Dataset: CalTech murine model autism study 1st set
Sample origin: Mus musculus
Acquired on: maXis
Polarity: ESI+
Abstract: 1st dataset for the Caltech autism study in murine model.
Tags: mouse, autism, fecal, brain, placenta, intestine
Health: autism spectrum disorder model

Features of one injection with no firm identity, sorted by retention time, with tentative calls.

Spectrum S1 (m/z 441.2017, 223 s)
    117.0313 6
    125.0897 7
    145.0282 30 <C9H5O2+>
    149.0571 9
    177.0543 100 <C10H9O3+>
    225.0813 6
    265.1569 35 <C19H21O+>
    293.0173 6
    408.1898 6
    441.2004 31 <C24H29N2O6+ precursor>
What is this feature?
Tentatively Diferuloyl putrescine, COc1cc(C=CC(=O)NCCCCNC(=O)C=Cc2ccc(O)c(OC)c2)ccc1O (C24H28N2O6, [M+H]+). (p = 0.52).
Ranked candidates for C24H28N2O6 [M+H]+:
Diferuloyl putrescine, COc1cc(C=CC(=O)NCCCCNC(=O)C=Cc2ccc(O)c(OC)c2)ccc1O, p=0.52
COc1ccc(C=CC(=O)NCCCCNC(=O)C=Cc2ccc(OC)c(O)c2)cc1O, p=0.03
other, p=0.45

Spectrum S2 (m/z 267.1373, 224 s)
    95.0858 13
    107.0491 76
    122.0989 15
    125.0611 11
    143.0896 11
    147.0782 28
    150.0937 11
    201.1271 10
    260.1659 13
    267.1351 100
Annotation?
By mass alone: 107.0491 C7H7O+, 95.0858 C7H11+.

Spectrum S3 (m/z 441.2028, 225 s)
    124.0507 6
    145.0291 16
    165.0616 5
    177.0534 100 <C10H9O3+>
    265.1503 11
    291.1374 7 <C20H19O2+>
    303.1553 5 <C13H23N2O6+>
    359.0841 10
    406.1180 5
    441.1999 34 <C24H29N2O6+ precursor>
Best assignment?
[M+H]+ of C24H28N2O6; a weak lead is Diferuloyl putrescine, COc1cc(C=CC(=O)NCCCCNC(=O)C=Cc2ccc(O)c(OC)c2)ccc1O or something close to it. (p = 0.58).
Ranked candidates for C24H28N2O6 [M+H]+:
Diferuloyl putrescine, COc1cc(C=CC(=O)NCCCCNC(=O)C=Cc2ccc(O)c(OC)c2)ccc1O, p=0.32
COc1ccc(C=CC(=O)NCCCCNC(=O)C=Cc2ccc(OC)c(O)c2)cc1O, p=0.04
other, p=0.64

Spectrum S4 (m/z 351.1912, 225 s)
    124.0756 10 <C7H10NO+>
    136.0749 26 <C8H10NO+>
    164.0701 97 <C9H10NO2+>
    165.0723 5
    182.0813 100 <C9H12NO3+>
    183.0855 8
    215.1812 3
    226.0530 4
    305.1569 4
    349.2477 4
What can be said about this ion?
Likely formula C18H26N2O5 ([M+H]+, ion C18H27N2O5+). A better scan would help confirm this. (p = 0.75).
Ranked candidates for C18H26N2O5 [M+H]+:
CN(C)c1ccc(C(=O)OCC(=O)NC2CCCCC(O)C2)cc1O (in silico), p=0.11
other, p=0.89

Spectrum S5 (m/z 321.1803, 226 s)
    108.0797 29 <C7H10N+>
    136.0735 19
    150.0913 18 <C9H12NO+>
    168.1011 67 <C9H14NO2+>
    178.0853 22 <C10H12NO2+>
    196.0960 31 <C10H14NO3+>
    275.1819 11
    293.1826 22
    303.1687 52 <C17H23N2O3+ (loss of H2O)>
    321.1798 100 <C17H25N2O4+ precursor>
What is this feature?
Likely formula C17H24N2O4 ([M+H]+, ion C17H25N2O4+). (p = 0.87)

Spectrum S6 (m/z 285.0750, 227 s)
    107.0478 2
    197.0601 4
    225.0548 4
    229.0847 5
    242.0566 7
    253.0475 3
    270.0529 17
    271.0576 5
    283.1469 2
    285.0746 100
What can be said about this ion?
Mass differences fit CH4O to 253.0475, C2H4O2 to 225.0548.

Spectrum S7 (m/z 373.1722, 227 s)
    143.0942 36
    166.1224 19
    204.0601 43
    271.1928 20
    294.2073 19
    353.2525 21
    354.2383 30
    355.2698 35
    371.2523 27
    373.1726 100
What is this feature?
Ion formula probably C18H26N2NaO5+. Another ion of the same compound would help confirm this.

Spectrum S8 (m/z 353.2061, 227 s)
    124.0724 4
    136.0750 17 <C8H10NO+>
    137.0758 3
    164.0697 72 <C9H10NO2+>
    165.0735 9
    182.0800 100 <C9H12NO3+>
    183.0838 7
    306.1871 3
    351.1975 4
Which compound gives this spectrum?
Ion formula probably C18H29N2O5+. (p = 0.71)
